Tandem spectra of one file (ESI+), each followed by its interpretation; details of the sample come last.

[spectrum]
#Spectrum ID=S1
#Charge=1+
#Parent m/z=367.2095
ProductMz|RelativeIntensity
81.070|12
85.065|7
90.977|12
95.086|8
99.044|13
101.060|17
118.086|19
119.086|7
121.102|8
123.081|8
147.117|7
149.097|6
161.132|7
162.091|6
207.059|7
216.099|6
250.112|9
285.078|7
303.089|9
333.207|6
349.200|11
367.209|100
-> Neutral losses: H2O to 349.200. Ion formula probably C18H32NaO6+. This scan alone may not settle the call. Retention time: 4.0 min.

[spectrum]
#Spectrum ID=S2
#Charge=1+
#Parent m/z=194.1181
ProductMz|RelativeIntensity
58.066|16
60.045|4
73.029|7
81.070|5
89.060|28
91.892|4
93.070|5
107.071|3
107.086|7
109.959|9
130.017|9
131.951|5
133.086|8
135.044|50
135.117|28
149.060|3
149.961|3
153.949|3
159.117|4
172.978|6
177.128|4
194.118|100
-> Neutral losses: C3H9N to 135.044. C11H16NO2+; most likely C11H15NO2 as [M+H]+. No structure assigned. This scan alone may not settle the call. Retention time: 4.0 min.
Ranked candidates for C11H15NO2 [M+H]+: 1,3-Benzodioxolylbutanamine, CCC(N)Cc1ccc2c(c1)OCO2: 0.11; CNC(C)Cc1cccc(C(=O)O)c1 (in silico): 0.03; none of these: 0.86

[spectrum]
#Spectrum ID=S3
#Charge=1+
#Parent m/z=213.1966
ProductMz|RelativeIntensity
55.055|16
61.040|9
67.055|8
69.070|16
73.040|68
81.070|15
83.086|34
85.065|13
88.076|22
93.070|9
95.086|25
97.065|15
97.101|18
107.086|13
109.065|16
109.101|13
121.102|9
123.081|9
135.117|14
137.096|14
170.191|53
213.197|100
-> Neutral losses: HNCO to 170.191. Fragment formulas: 170.191 C11H24N+, 73.040 C2H5N2O+. C12H25N2O+; most likely C12H24N2O as [M+H]+. No structure assigned. Retention time: 4.0 min.
Ranked candidates for C12H24N2O [M+H]+: C=CCCCCCCCCCNC(N)=O (in silico): 0.20; none of these: 0.80

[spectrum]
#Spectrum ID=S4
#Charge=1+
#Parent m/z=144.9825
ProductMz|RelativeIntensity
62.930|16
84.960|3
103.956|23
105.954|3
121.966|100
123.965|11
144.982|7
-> Reads as inorganic or metal-containing ion. Retention time: 4.1 min.

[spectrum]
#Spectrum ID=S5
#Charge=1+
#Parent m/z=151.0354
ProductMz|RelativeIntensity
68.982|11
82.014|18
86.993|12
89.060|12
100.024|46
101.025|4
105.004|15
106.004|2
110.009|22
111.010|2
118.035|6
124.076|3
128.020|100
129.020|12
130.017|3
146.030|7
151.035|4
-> Reads as magnesium adduct ion (MgC5H7N2O2+). Retention time: 4.3 min.

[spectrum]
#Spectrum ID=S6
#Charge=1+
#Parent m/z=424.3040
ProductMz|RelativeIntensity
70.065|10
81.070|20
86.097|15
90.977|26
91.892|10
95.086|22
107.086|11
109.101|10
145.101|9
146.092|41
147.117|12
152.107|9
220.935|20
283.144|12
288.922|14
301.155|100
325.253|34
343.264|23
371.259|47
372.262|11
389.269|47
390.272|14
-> Fragments with one fitting formula: 146.092 C5H12N3O2+, 95.086 C7H11+, 81.070 C6H9+. Formula: undetermined. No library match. Retention time: 4.3 min.

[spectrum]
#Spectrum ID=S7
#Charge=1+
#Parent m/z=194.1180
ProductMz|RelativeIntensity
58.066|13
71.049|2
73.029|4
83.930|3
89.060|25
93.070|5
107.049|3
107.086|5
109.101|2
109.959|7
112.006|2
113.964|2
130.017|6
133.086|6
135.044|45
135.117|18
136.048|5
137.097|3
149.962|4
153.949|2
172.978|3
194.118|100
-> Neutral losses: C3H9N to 135.044. Ion formula probably C11H16NO2+. Retention time: 4.4 min.
Ranked candidates: (3-carboxyphenyl)methyl-trimethylazanium, C[N+](C)(C)Cc1cccc(C(=O)O)c1 as [M]+: 0.30; (4-carboxyphenyl)methyl-trimethylazanium, C[N+](C)(C)Cc1ccc(C(=O)O)cc1 as [M]+: 0.17; 1,3-Benzodioxolylbutanamine, CCC(N)Cc1ccc2c(c1)OCO2 as [M+H]+: 0.07; none of these: 0.46

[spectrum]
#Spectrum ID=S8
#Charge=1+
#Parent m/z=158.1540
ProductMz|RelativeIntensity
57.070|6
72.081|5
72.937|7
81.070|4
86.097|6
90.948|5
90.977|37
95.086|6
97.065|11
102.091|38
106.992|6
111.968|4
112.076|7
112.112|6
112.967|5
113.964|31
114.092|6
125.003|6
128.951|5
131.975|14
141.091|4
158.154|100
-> Neutral losses: C2H6O to 112.112, C4H8 to 102.091. Ion formula C9H20NO+; adduct and structure open. This scan alone may not settle the call. Retention time: 4.4 min.

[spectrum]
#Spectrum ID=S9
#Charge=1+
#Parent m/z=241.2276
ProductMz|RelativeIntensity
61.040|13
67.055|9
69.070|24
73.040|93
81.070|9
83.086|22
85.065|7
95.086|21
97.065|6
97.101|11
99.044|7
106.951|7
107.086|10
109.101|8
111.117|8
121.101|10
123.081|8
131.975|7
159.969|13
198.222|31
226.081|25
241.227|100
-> Neutral losses: HNCO to 198.222. C14H29N2O+; most likely C14H28N2O as [M+H]+. No structure assigned. Retention time: 4.4 min.
Ranked candidates for C14H28N2O [M+H]+: 5,5-dipentyl-1,3-diazinan-2-one, CCCCCC1(CCCCC)CNC(=O)NC1: 0.08; 4-undecylimidazolidin-2-one, CCCCCCCCCCCC1CNC(=O)N1: 0.08; none of these: 0.84

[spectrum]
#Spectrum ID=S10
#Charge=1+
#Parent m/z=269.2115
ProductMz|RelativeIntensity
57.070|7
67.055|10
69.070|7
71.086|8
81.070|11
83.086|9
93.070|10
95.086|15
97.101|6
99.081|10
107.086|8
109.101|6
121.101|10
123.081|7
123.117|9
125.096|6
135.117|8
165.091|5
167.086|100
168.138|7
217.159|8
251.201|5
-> Main product ions: 121.101 C9H13+, 99.081 C6H11O+, 95.086 C7H11+, 93.070 C7H9+, 81.070 C6H9+, 67.055 C5H7+. Ion formula C16H29O3+; adduct and structure open. Much of the strong signal is not assigned to this ion. Retention time: 4.4 min.

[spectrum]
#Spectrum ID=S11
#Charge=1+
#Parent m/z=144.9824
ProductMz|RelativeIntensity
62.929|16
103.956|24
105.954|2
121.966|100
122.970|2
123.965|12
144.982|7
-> Reads as inorganic or metal-containing ion. Retention time: 4.5 min.

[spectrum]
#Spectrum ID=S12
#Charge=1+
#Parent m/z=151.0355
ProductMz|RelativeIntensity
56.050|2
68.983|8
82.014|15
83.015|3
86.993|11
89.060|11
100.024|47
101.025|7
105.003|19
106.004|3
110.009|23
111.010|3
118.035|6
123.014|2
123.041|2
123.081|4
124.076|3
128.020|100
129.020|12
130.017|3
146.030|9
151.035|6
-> Reads as magnesium adduct ion (MgC5H7N2O2+). Retention time: 4.5 min.

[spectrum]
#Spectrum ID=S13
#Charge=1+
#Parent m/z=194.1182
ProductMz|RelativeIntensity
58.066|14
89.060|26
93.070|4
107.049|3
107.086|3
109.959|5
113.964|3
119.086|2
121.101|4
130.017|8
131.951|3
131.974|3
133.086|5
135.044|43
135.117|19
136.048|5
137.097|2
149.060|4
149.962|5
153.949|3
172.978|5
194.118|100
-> Neutral losses: C3H9N to 135.044. Peaks explained: 135.117 C10H15+, 135.044 C8H7O2+, 58.066 C3H8N+. Ion formula probably C11H16NO2+. Retention time: 4.5 min.
Ranked candidates: (3-carboxyphenyl)methyl-trimethylazanium, C[N+](C)(C)Cc1cccc(C(=O)O)c1 as [M]+: 0.30; (4-carboxyphenyl)methyl-trimethylazanium, C[N+](C)(C)Cc1ccc(C(=O)O)cc1 as [M]+: 0.17; 1,3-Benzodioxolylbutanamine, CCC(N)Cc1ccc2c(c1)OCO2 as [M+H]+: 0.07; none of these: 0.46

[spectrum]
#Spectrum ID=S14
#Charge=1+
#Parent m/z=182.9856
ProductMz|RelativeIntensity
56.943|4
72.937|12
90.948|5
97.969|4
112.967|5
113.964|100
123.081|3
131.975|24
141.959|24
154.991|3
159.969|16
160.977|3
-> Reads as inorganic or metal-containing ion. Retention time: 4.6 min.

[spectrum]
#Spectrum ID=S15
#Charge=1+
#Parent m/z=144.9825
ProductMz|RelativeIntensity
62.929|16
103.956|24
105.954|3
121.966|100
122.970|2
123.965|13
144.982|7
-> Reads as inorganic or metal-containing ion. Retention time: 4.6 min.

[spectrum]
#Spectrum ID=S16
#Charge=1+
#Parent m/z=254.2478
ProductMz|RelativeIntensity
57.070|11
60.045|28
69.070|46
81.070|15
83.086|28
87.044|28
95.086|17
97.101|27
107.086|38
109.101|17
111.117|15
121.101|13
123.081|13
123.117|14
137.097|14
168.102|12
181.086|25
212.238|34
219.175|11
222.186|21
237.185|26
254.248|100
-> Neutral losses: C2H2O to 212.238. C16H32NO+; most likely C16H31NO as [M+H]+. No structure assigned. Retention time: 4.7 min.

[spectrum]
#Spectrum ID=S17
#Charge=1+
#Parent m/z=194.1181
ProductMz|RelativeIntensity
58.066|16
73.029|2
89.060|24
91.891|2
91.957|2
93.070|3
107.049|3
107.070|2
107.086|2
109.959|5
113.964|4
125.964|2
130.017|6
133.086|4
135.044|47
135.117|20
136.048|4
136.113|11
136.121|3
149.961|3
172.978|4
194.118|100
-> Neutral losses: C3H9N to 135.044. Ion formula probably C11H16NO2+. Retention time: 4.7 min.
Ranked candidates: (3-carboxyphenyl)methyl-trimethylazanium, C[N+](C)(C)Cc1cccc(C(=O)O)c1 as [M]+: 0.30; (4-carboxyphenyl)methyl-trimethylazanium, C[N+](C)(C)Cc1ccc(C(=O)O)cc1 as [M]+: 0.17; 1,3-Benzodioxolylbutanamine, CCC(N)Cc1ccc2c(c1)OCO2 as [M+H]+: 0.07; none of these: 0.46

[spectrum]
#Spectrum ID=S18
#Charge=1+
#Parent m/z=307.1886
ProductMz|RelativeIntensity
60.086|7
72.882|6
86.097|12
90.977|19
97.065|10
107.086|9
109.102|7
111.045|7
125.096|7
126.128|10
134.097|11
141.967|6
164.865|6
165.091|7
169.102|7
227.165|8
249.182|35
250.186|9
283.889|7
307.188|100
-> Fragments with one fitting formula: 134.097 C9H12N+, 97.065 C6H9O+, 86.097 C5H12N+. Formula: undetermined. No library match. Retention time: 4.8 min.

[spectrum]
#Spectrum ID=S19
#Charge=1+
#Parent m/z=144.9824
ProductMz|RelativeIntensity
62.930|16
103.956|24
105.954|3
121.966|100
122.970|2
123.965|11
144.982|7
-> Reads as inorganic or metal-containing ion. Retention time: 4.8 min.

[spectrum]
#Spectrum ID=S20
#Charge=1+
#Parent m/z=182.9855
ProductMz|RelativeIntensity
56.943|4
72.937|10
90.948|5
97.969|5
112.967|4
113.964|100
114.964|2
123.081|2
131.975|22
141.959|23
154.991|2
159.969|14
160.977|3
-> Reads as inorganic or metal-containing ion. Retention time: 4.9 min.

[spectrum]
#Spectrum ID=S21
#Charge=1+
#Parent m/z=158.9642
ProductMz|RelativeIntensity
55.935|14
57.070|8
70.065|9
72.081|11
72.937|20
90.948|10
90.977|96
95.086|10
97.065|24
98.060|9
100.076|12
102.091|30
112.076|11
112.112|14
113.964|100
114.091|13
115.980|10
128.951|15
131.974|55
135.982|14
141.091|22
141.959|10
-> Reads as inorganic or metal-containing ion. Retention time: 4.9 min.

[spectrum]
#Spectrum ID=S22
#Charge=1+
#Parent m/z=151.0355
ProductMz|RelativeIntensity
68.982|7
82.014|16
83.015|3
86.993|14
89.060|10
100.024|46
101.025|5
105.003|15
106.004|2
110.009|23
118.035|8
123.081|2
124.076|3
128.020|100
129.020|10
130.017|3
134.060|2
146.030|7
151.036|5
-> Reads as magnesium adduct ion (MgC5H7N2O2+). Retention time: 4.9 min.

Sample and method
Source: Homo sapiens
Mass spectrometer: Q Exactive
Study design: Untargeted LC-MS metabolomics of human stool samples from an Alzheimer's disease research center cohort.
Material: stool
Project: U19 Stanford ADRC Samples
Accession: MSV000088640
